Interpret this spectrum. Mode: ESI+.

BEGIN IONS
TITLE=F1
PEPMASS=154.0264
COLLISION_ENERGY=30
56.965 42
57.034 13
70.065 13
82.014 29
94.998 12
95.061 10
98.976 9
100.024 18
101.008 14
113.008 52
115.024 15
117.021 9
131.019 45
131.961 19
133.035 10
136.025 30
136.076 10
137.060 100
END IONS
The ion is C5H9KNO2+. Another ion of the same compound would help confirm this. Much of the strong signal is not assigned to this ion. RT = 25 s

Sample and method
Sample origin: Medicago sativa (alfalfa silage)
Mass spectrometer: Thermo Orbitrap Exploris 120
Treatment: no inoculation (water spray control)
Material: alfalfa silage
Method: positive mode
Sample metadata: chromatography: Reversed phase; Phenomenex Kinetex HILIC (50 x 2.1 mm, 2.6 μm); sample source: CK Silage; factor: No inoculation
Dataset: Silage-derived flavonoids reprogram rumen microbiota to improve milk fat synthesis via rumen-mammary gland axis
